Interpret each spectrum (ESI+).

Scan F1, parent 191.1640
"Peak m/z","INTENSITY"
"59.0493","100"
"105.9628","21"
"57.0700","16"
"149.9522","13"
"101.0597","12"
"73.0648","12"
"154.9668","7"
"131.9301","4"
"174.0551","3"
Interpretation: C10H23O3+; most likely C10H22O3 as [M+H]+. No structure assigned. Confidence 0.81. RT = 403 s.
Structure candidates for C10H22O3 [M+H]+, most likely first: 1-(1-butoxypropan-2-yloxy)propan-2-ol, CCCCOCC(C)OCC(C)O 0.18 | 2-(2-butoxypropoxy)propan-1-ol, CCCCOC(C)COC(C)CO 0.05 | none of these 0.77
Peak assignments: 57.0700: C4H9+ | 59.0493: C3H7O+ | 73.0648: C4H9O+ | 101.0597: C5H9O2+ (C5H14O lost)

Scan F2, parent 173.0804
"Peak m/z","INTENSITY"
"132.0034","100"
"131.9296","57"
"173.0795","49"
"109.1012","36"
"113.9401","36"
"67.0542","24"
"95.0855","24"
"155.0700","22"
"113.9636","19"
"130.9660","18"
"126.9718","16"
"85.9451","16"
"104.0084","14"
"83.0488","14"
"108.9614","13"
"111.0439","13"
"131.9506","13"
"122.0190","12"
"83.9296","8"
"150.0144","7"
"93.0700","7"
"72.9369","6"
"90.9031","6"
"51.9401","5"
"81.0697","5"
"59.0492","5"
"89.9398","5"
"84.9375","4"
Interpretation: Best ion formula, uncertain: C8H13O4+. Possibly formed in the source. Much of the strong signal is not assigned to this ion. RT = 403 s

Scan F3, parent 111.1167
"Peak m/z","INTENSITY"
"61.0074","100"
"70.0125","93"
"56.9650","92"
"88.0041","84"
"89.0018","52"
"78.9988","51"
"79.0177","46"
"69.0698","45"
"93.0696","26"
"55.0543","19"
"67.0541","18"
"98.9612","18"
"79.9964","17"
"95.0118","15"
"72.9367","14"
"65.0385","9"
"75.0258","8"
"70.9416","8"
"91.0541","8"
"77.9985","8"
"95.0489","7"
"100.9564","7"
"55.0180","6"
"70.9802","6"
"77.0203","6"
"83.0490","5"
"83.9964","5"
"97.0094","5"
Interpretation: The ion is C8H15+. A better scan would help confirm this. Much of the strong signal is not assigned to this ion. RT = 405 s

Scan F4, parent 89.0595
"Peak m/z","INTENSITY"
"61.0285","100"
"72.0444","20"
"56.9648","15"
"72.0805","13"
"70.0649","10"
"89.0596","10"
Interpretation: Losses from the precursor: C2H4 to 61.0285. Small ions: 61.0285 C2H5O2+. RT = 405 s

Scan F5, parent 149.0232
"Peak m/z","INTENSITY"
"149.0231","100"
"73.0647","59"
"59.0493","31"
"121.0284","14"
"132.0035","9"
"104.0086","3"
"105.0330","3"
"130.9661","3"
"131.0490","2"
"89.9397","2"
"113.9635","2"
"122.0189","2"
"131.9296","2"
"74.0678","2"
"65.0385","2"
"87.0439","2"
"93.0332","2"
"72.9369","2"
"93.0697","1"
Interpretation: Best ion formula, uncertain: C8H5O3+. Possibly formed in the source. RT = 406 s

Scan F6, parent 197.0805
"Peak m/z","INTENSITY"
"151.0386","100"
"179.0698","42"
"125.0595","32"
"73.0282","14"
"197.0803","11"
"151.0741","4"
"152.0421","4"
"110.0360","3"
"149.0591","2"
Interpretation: [M+H]+ of C10H12O4; best candidate, uncertain: beta-Hydroxypropiovanillone, COc1cc(C(=O)CCO)ccc1O. Confidence 0.58. RT = 407 s.
Structure candidates for C10H12O4 [M+H]+, most likely first: beta-Hydroxypropiovanillone, COc1cc(C(=O)CCO)ccc1O 0.58 | 3-hydroxy-1-(3-hydroxy-4-methoxyphenyl)propan-1-one, COc1ccc(C(=O)CCO)cc1O 0.03 | none of these 0.39
Peak assignments: 73.0282: C3H5O2+ | 125.0595: C7H9O2+ (C3H4O2 lost) | 151.0386: C8H7O3+ (C2H6O lost) | 179.0698: C10H11O3+ (H2O lost) | 197.0803: precursor

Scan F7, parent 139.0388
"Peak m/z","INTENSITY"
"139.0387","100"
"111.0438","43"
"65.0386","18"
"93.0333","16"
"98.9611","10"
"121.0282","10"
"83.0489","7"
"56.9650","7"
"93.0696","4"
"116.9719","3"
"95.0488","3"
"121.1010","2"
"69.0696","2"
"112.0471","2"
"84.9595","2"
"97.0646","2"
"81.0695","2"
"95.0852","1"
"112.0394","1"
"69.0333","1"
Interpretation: [M+H]+ of C7H6O3; a weak lead is 3,4-Dihydroxybenzaldehyde, O=Cc1ccc(O)c(O)c1 or something close to it. Confidence 0.60. RT = 407 s.
Structure candidates for C7H6O3 [M+H]+, most likely first: 3,4-Dihydroxybenzaldehyde, O=Cc1ccc(O)c(O)c1 0.30 | 2,3-Dihydroxybenzaldehyde, O=Cc1cccc(O)c1O 0.06 | 2,5-Dihydroxybenzaldehyde, O=Cc1cc(O)ccc1O 0.04 | none of these 0.60
Peak assignments: 65.0386: C5H5+ (C2H2O3 lost) | 83.0489: C5H7O+ (C2O2 lost) | 93.0333: C6H5O+ (CH2O2 lost) | 95.0488: C6H7O+ (CO2 lost) | 111.0438: C6H7O2+ (CO lost) | 121.0282: C7H5O2+ (H2O lost) | 139.0387: precursor

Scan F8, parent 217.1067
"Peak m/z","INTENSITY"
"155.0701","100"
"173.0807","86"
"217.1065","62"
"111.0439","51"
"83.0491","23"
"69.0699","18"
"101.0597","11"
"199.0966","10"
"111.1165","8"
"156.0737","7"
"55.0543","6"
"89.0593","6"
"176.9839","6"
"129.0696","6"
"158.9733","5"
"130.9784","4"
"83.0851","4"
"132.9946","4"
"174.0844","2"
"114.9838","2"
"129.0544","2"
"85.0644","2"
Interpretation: [M+H]+ of C10H16O5; best candidate, uncertain: Lactone G (AA-DEG), O=C1CCCCC(=O)OCCOCCO1. Confidence 0.61. RT = 408 s.
Structure candidates for C10H16O5 [M+H]+, most likely first: Lactone G (AA-DEG), O=C1CCCCC(=O)OCCOCCO1 0.61 | none of these 0.39
Peak assignments: 55.0543: C4H7+ | 69.0699: C5H9+ | 83.0491: C5H7O+ | 89.0593: C4H9O2+ | 101.0597: C5H9O2+ | 111.0439: C6H7O2+ | 111.1165: C8H15+ | 155.0701: C8H11O3+ (C2H6O2 lost) | 173.0807: C8H13O4+ (C2H4O lost) | 199.0966: C10H15O4+ (H2O lost) | 217.1065: precursor

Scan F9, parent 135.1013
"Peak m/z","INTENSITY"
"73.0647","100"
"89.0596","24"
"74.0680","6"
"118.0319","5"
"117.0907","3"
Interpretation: [M+H]+ of C6H14O3, probably 2-(2-Ethoxyethoxy)ethanol, CCOCCOCCO. Confidence 0.80. RT = 409 s.
Structure candidates for C6H14O3 [M+H]+, most likely first: 2-(2-Ethoxyethoxy)ethanol, CCOCCOCCO 0.80 | none of these 0.20
Peak assignments: 73.0647: C4H9O+ (C2H6O2 lost) | 89.0596: C4H9O2+ (C2H6O lost)

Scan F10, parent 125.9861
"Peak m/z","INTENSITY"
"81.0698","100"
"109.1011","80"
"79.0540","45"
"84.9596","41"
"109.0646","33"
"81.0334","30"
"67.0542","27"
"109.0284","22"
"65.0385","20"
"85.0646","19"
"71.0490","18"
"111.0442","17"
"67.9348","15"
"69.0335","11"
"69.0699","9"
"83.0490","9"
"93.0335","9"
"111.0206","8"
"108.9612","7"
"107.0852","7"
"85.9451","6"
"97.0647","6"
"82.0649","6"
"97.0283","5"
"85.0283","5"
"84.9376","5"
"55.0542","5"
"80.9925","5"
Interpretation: No confident match or formula. RT = 410 s

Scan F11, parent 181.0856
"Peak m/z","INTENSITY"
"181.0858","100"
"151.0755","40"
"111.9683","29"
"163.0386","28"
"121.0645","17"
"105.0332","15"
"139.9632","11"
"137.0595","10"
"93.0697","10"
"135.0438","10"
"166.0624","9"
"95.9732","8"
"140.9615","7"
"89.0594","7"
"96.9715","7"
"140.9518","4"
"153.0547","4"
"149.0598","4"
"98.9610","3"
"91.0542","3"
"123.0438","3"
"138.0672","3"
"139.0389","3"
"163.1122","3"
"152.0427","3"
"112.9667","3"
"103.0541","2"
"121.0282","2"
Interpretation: C10H13O3+; most likely C10H12O3 as [M+H]+. No structure assigned. Confidence 0.71. RT = 410 s.
Structure candidates for C10H12O3 [M+H]+, most likely first: Coniferyl alcohol, COc1cc(C=CCO)ccc1O 0.11 | none of these 0.89
Peak assignments: 89.0594: C4H9O2+ (C6H4O lost) | 91.0542: C7H7+ (C3H6O3 lost) | 93.0697: C7H9+ (C3H4O3 lost) | 103.0541: C8H7+ (C2H6O3 lost) | 105.0332: C7H5O+ (C3H8O2 lost) | 121.0282: C7H5O2+ (C3H8O lost) | 121.0645: C8H9O+ (C2H4O2 lost) | 123.0438: C7H7O2+ (C3H6O lost) | 135.0438: C8H7O2+ (C2H6O lost) | 137.0595: C8H9O2+ (C2H4O lost) | 139.0389: C7H7O3+ (C3H6 lost) | 149.0598: C9H9O2+ (CH4O lost) | 151.0755: C9H11O2+ (CH2O lost) | 153.0547: C8H9O3+ (C2H4 lost) | 166.0624: C9H10O3+• | 181.0858: precursor

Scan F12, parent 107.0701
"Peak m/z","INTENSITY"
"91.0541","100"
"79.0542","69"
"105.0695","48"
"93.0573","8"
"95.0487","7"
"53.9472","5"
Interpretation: The ion is C4H11O3+. A better scan would help confirm this. Much of the strong signal is not assigned to this ion. RT = 411 s

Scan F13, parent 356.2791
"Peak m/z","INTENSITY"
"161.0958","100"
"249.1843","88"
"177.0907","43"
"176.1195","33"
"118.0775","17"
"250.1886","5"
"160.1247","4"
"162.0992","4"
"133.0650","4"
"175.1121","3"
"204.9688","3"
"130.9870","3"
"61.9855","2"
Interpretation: [M+NH4]+ of C20H34O4; best candidate, uncertain: 1,4-bis(2-tert-butylperoxypropan-2-yl)benzene, CC(C)(C)OOC(C)(C)c1ccc(C(C)(C)OOC(C)(C)C)cc1. Confidence 0.57. RT = 414 s.
Structure candidates for C20H34O4 [M+NH4]+, most likely first: 1,4-bis(2-tert-butylperoxypropan-2-yl)benzene, CC(C)(C)OOC(C)(C)c1ccc(C(C)(C)OOC(C)(C)C)cc1 0.57 | none of these 0.43
Peak assignments: 118.0775: C9H10+• | 161.0958: C11H13O+ | 176.1195: C12H16O+• | 177.0907: C11H13O2+

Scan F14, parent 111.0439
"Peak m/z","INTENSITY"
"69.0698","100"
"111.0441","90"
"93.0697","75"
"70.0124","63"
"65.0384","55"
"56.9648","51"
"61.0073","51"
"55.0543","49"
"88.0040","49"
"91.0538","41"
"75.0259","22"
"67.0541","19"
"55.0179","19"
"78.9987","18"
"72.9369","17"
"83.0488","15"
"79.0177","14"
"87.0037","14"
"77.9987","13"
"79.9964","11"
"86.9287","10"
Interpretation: The ion is C6H7O2+. Possibly formed in the source. RT = 415 s

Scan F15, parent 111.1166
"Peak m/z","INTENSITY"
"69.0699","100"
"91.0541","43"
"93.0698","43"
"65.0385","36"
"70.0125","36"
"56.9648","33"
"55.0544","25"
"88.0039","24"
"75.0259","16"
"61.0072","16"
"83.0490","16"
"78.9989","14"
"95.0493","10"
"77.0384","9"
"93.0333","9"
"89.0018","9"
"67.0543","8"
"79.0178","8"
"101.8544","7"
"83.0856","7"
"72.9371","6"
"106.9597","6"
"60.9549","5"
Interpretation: The ion is C8H15+. RT = 416 s

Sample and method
Listed for the study as a whole: Aspergillaceae sp., Meruliaceae sp.
Instrument: Q Exactive Plus
Study design: Thirty wood species were naturally inoculated, wetted and held at high humidity to study microbial growth. Ethanol swab extracts of the microbial growth (SE) and methanol/water extracts of unwetted wood shavings (WS) were analysed by LC-MS/MS to relate wood chemistry to microbial growth.
Material: unwetted wood shavings
Extract: 50/50 methanol/water
Title: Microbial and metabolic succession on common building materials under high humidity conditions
